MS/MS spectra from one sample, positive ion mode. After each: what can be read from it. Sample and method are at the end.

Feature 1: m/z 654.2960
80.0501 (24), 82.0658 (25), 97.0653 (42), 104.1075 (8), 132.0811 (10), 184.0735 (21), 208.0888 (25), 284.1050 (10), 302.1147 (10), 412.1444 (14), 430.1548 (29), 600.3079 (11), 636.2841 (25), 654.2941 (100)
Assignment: Ranked ion formulas (unconfirmed): C41H40N3O5+ (score 0.54, explains 85%). If right, neutral C41H39N3O5, [M+H]+. Under C41H40N3O5+: fragments: 412.1444 C28H18N3O+, 302.1147 C15H16N3O4+, 132.0811 C9H10N+, 104.1075 C5H14NO+, 97.0653 C6H9O+, 82.0658 C5H8N+, 80.0501 C5H6N+. Eluted at 9.9 min.

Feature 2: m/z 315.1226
81.0705 (17, C6H9+), 93.0704 (10, C7H9+), 95.0861 (18, C7H11+), 105.0339 (20, C7H5O+), 105.0703 (9, C8H9+), 107.0859 (11, C8H11+), 109.1015 (10, C8H13+), 119.0858 (11, C9H11+ loss of C9H8O5), 133.1013 (30), 149.0598 (100, C9H9O2+ loss of C9H10O3), 149.0962 (9, C10H13O+ loss of C8H6O4), 157.1012 (9, C12H13+ loss of C6H6O5), 193.0497 (15, C10H9O4+ loss of C8H10O), 297.1849 (15)
Assignment: Tentatively Diethylene glycol dibenzoate, O=C(OCCOCCOC(=O)c1ccccc1)c1ccccc1 (C18H18O5, [M+H]+). Eluted at 9.9 min.
Possible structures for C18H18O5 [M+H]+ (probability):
- Diethylene glycol dibenzoate, O=C(OCCOCCOC(=O)c1ccccc1)c1ccccc1: 0.50
- not listed: 0.50

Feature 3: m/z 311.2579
81.0705 (38, C6H9+), 83.0862 (32, C6H11+), 93.0704 (20, C7H9+), 95.0861 (35, C7H11+), 97.1017 (20, C7H13+), 105.0340 (15, C7H5O+), 107.0860 (21, C8H11+), 109.1016 (18, C8H13+), 119.0858 (15, C9H11+ loss of C10H24O3), 121.1015 (28), 135.1170 (23, C10H15+ loss of C9H20O3), 195.0385 (20), 275.2008 (13), 311.2580 (100, C19H35O3+ (precursor))
Assignment: The ion is C19H35O3+. Eluted at 9.9 min.

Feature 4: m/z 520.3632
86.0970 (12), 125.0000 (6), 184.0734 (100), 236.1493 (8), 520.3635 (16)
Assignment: Ranked ion formulas (unconfirmed): C30H50NO6+ (score 0.88, explains 83%). Under C30H50NO6+: main product ions: 236.1493 C10H22NO5+, 86.0970 C5H12N+. Eluted at 9.9 min.

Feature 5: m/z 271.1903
81.0706 (20, C6H9+ loss of C9H18O4), 93.0704 (18, C7H9+ loss of C8H18O4), 95.0861 (29, C7H11+ loss of C8H16O4), 109.1015 (24, C8H13+ loss of C7H14O4), 119.0858 (34, C9H11+ loss of C6H16O4), 133.1014 (67), 137.0962 (17, C9H13O+ loss of C6H14O3), 147.1170 (18, C11H15+ loss of C4H12O4), 151.0757 (19), 175.1483 (52, C13H19+ loss of C2H8O4), 193.1588 (29, C13H21O+ loss of C2H6O3), 203.1432 (20, C14H19O+ loss of CH8O3), 221.1537 (31, C14H21O2+ loss of CH6O2), 257.1747 (100, C14H25O4+ loss of CH2)
Assignment: A weak lead: FA 14:2;O2 methyl ester, C15H26O4, [M+H]+. Eluted at 10.0 min.

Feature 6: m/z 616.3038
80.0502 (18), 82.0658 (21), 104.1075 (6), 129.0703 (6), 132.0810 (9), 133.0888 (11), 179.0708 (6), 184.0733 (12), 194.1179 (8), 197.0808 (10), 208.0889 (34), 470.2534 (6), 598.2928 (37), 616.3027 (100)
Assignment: Low-mass fragments fit 132.0810 C9H10N+, 129.0703 C10H9+, 104.1075 C5H14NO+, 82.0658 C5H8N+, 80.0502 C5H6N+. Often a marker: 104.1075 (choline); isomers are possible. Ranked ion formulas (unconfirmed): C38H43NNaO5+ (score 0.22, explains 93%). Eluted at 10.0 min.

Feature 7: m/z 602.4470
80.0501 (30), 82.0658 (18), 89.0603 (56, C4H9O2+), 97.0653 (96, C6H9O+), 132.0809 (12), 133.0862 (32), 168.0809 (32, C12H10N+), 170.0965 (35, C12H12N+), 204.0576 (22), 206.0732 (100), 208.0888 (81, C15H12O+•), 474.2857 (15), 566.3032 (25), 584.3140 (53)
Assignment: The ion is C29H64NO11+. Class: Organooxygen compounds. A better scan would help confirm this. Eluted at 10.0 min.

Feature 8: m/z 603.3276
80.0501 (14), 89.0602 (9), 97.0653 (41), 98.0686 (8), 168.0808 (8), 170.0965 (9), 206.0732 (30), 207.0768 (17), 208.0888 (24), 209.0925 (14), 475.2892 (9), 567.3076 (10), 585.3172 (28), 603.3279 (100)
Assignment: Precursor loses 2 H2O to 567.3076. Low-mass fragments fit 170.0965 C12H12N+, 97.0653 C6H9O+, 89.0602 C4H9O2+, 80.0501 C5H6N+. Often a marker: 89.0602 (polyethylene glycol unit); isomers are possible. Eluted at 10.0 min.

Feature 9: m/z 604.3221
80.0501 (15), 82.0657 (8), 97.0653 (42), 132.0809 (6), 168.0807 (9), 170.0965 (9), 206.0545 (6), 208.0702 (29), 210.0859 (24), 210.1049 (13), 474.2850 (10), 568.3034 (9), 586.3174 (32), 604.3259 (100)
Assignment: Precursor loses 2 H2O to 568.3034. Low-mass fragments fit 170.0965 C12H12N+, 132.0809 C9H10N+, 97.0653 C6H9O+, 82.0657 C5H8N+, 80.0501 C5H6N+. Eluted at 10.0 min.

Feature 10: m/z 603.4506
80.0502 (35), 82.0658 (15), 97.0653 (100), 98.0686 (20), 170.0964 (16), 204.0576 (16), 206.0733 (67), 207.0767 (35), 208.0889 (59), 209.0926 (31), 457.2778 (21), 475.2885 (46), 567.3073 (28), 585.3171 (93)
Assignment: Best ion formula, uncertain: C29H64NO11+. The selected precursor is its M+1 isotope peak. Eluted at 10.0 min.

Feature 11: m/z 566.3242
86.0971 (21, C5H12N+), 104.1075 (62, C5H14NO+), 125.0001 (8, C2H6O4P+), 184.0735 (100, C5H15NO4P+), 507.2492 (4), 548.3137 (4), 566.3262 (10, C30H49NO7P+ (precursor))
Assignment: A weak lead: LPC 22:7, C30H48NO7P, [M+H]+. Eluted at 10.0 min.

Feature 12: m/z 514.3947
85.1018 (20, C6H13+), 87.0446 (5, C4H7O2+), 89.0603 (100, C4H9O2+), 104.1075 (9), 117.0912 (6, C6H13O2+), 127.1485 (3), 133.0861 (56), 177.1123 (17, C8H17O4+), 215.2006 (7, C13H27O2+), 221.1378 (3), 259.2270 (5, C15H31O3+), 371.2279 (7, C16H35O9+ loss of C9H21N), 497.3683 (11, C25H53O9+ loss of NH3)
Assignment: Tentatively CCCCCCCCCOCCOCCOCCOCCOCCOCCOCCOCCO (C25H52O9, [M+NH4]+). Class: Organooxygen compounds. Eluted at 10.0 min.
Possible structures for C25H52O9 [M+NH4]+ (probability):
- CCCCCCCCCOCCOCCOCCOCCOCCOCCOCCOCCO: 0.65
- not listed: 0.35

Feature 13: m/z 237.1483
93.0702 (7, C7H9+ loss of C7H12O3), 95.0862 (10, C7H11+ loss of C7H10O3), 107.0859 (8, C8H11+ loss of C6H10O3), 109.1017 (13, C8H13+ loss of C6H8O3), 121.1015 (8), 147.1167 (10, C11H15+ loss of C3H6O3), 149.0235 (19), 159.1168 (7, C12H15+ loss of C2H6O3), 161.1329 (7, C12H17+ loss of C2H4O3), 163.0391 (43), 189.1277 (7, C13H17O+ loss of CH4O2), 219.1384 (7, C14H19O2+ loss of H2O), 219.1747 (7), 237.1482 (100, C14H21O3+ (precursor))
Assignment: The ion is C14H21O3+. Eluted at 10.0 min.

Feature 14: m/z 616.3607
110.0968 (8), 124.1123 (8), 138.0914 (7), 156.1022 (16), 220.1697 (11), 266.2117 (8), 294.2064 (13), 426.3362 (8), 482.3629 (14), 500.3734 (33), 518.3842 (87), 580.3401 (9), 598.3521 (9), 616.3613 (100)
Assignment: Precursor loses 2 H2O to 580.3401, H3PO4 to 518.3842. Ranked ion formulas (unconfirmed): C31H55NO9P+ (score 0.89, explains 100%). If right, neutral C31H54NO9P, [M+H]+. Under C31H55NO9P+: fragment formulas: 598.3521 C31H53NO8P+, 580.3401 C31H51NO7P+, 518.3842 C31H52NO5+, 426.3362 C21H49NO5P+, 294.2064 C17H28NO3+, 266.2117 C16H28NO2+, 220.1697 C14H22NO+, 156.1022 C8H14NO2+, 138.0914 C8H12NO+, 124.1123 C8H14N+, 110.0968 C7H12N+. Eluted at 10.0 min.

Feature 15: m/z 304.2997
91.0547 (49, C7H7+), 212.2372 (28, C14H30N+ loss of C7H8), 304.2998 (100, C21H38N+ (precursor))
Assignment: Benzododecinium, CCCCCCCCCCCC[N+](C)(C)Cc1ccccc1 or a close isomer (C21H38N, [M]+). Eluted at 10.0 min.
Possible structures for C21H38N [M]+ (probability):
- Benzododecinium, CCCCCCCCCCCC[N+](C)(C)Cc1ccccc1: 0.97
- not listed: 0.03

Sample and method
Source given for the study: environmental samples
Acquired on: Q Exactive
Study design: Non-targeted LC-MS/MS of solid-phase (PPL) extracts of dissolved organic matter from seawater communities of the California Current Ecosystem, sampled in summer 2019. Runs are field samples with pooled QC and blank injections.
Preparation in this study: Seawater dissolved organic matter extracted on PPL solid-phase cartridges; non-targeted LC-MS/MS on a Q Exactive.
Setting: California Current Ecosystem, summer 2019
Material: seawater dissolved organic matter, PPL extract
Extract: PPL solid-phase extraction
Dataset: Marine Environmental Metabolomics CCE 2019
